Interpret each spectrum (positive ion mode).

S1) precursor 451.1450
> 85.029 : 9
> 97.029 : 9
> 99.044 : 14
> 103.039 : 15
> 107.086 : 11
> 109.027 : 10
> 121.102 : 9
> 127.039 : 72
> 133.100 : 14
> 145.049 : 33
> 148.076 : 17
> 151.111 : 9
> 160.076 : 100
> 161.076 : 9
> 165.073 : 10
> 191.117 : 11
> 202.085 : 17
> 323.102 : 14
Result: Tentative composition C18H27O13+. This scan alone may not settle the call. Elutes at 175 s.

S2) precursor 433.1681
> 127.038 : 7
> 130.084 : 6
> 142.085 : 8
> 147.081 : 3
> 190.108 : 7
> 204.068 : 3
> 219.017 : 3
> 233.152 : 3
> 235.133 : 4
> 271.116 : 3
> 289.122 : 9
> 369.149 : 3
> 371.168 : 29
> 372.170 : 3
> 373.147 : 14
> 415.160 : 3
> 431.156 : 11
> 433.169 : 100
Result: Ion C17H30NaO11+, likely [M+Na]+ of C17H30O11; structure open. This scan alone may not settle the call. Estimated probability 0.90. Elutes at 178 s.
Chance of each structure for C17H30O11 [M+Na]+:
- CC(O)CC(C)OC1OC(COC(=O)CC(C)(O)CC(=O)O)C(O)C(O)C1O (in silico): 0.10
- other: 0.90
Peak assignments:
- 127.038 C6H7O3+
- 147.081 C10H11O+
- 235.133 C14H19O3+
- 271.116 C11H20NaO6+
- 371.168 C16H28NaO8+ (loss of CH2O3)
- 373.147 C15H26NaO9+ (loss of C2H4O2)
- 433.169 precursor

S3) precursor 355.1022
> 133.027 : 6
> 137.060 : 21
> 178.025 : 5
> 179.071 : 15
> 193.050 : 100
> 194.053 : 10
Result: Tentatively Scopolin, COc1cc2ccc(=O)oc2cc1OC1OC(CO)C(O)C(O)C1O or a related isomer (C16H18O9, [M+H]+). Class: Coumarins and derivatives. Estimated probability 0.62. Elutes at 182 s.
Chance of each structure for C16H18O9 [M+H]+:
- Scopolin, COc1cc2ccc(=O)oc2cc1OC1OC(CO)C(O)C(O)C1O: 0.62
- Magnolioside, COc1cc2oc(=O)ccc2cc1OC1OC(CO)C(O)C(O)C1O: 0.05
- other: 0.33
Peak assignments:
- 137.060 C8H9O2+
- 179.071 C10H11O3+
- 193.050 C10H9O4+

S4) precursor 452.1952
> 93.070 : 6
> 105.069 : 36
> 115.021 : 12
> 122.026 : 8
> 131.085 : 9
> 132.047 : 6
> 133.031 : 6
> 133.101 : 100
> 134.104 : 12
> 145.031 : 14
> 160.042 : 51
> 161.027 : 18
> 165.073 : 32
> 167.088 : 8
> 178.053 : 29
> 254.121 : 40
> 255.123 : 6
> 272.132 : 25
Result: Tentative composition C19H34NO9S+. Estimated probability 0.69. Elutes at 184 s.
Peak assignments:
- 93.070 C7H9+
- 105.069 C8H9+
- 115.021 C5H7OS+
- 122.026 C3H8NO2S+
- 131.085 C10H11+
- 132.047 C5H10NOS+
- 133.031 C5H9O2S+
- 133.101 C10H13+
- 145.031 C6H9O2S+
- 160.042 C6H10NO2S+
- 161.027 C6H9O3S+
- 165.073 C10H13S+
- 167.088 C10H15S+
- 178.053 C6H12NO3S+
- 254.121 C13H20NO2S+
- 272.132 C13H22NO3S+

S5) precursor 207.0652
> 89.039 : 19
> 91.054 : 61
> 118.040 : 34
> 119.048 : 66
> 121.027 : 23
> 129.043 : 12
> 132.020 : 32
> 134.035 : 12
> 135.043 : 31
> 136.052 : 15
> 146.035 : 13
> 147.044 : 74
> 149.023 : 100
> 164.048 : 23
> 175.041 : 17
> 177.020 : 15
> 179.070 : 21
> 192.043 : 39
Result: Tentatively Sinapic acid, COc1cc(C=CC(=O)O)cc(OC)c1O (C11H12O5, [M+H-H2O]+). Class: Cinnamic acids and derivatives. Estimated probability 0.70. Elutes at 188 s.
Chance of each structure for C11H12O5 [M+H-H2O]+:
- Sinapic acid, COc1cc(C=CC(=O)O)cc(OC)c1O: 0.70
- other: 0.30
Peak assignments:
- 89.039 C7H5+
- 91.054 C7H7+
- 118.040 C8H6O+•
- 119.048 C8H7O+ (loss of C3H4O3)
- 121.027 C7H5O2+ (loss of C4H6O2)
- 134.035 C8H6O2+•
- 135.043 C8H7O2+ (loss of C3H4O2)
- 136.052 C8H8O2+•
- 147.044 C9H7O2+ (loss of C2H4O2)
- 149.023 C8H5O3+ (loss of C3H6O)
- 164.048 C9H8O3+•
- 179.070 C10H11O3+ (loss of CO)

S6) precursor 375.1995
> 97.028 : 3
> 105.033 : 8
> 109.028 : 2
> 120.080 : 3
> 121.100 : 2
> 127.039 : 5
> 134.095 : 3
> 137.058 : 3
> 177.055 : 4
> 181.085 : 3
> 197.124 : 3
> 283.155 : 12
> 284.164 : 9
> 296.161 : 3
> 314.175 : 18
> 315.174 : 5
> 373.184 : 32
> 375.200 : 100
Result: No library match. No confident formula. By mass alone: 127.039 C6H7O3+, 109.028 C6H5O2+. Elutes at 194 s.

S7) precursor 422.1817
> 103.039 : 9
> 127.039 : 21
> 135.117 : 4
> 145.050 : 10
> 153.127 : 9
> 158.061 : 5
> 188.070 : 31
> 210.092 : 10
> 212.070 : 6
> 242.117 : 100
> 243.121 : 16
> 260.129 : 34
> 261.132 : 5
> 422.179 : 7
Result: Ion C21H28NO8+, likely [M+H]+ of C21H27NO8; structure open. Class: Quinolines and derivatives. Estimated probability 0.90. Elutes at 199 s.
Chance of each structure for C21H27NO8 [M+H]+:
- COc1c2c(nc3ccccc13)OC(C)(C)C(OC1OC(CO)C(O)C(O)C1O)C2 (in silico): 0.12
- other: 0.88
Peak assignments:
- 103.039 C4H7O3+
- 127.039 C6H7O3+
- 135.117 C10H15+
- 145.050 C6H9O4+
- 153.127 C10H17O+
- 158.061 C10H8NO+
- 188.070 C11H10NO2+
- 212.070 C13H10NO2+
- 242.117 C15H16NO2+
- 260.129 C15H18NO3+
- 422.179 precursor

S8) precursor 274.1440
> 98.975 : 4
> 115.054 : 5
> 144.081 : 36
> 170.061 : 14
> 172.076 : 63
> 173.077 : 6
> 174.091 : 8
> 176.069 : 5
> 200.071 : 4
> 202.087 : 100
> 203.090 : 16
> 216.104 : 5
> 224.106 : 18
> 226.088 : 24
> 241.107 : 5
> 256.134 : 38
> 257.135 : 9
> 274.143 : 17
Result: Tentative composition C16H20NO3+. The call may need more than this one scan. Estimated probability 0.72. Elutes at 199 s.
Peak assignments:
- 115.054 C9H7+
- 144.081 C10H10N+
- 172.076 C11H10NO+
- 174.091 C11H12NO+
- 200.071 C12H10NO2+ (loss of C4H10O)
- 224.106 C15H14NO+ (loss of CH6O2)
- 256.134 C16H18NO2+ (loss of H2O)
- 274.143 precursor

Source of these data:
Source given for the study: food metagenome
Acquired on: maXis
Preparation in this study: Standard ethanol extraction; C18 reversed-phase UHPLC; Bruker maXis Impact QTOF, positive polarity data-dependent LC-MS/MS.
Run details: method: dilution 1x; extract: ethanol
Data set: GFOP - Food - Plate16 fruit/veg
Accession: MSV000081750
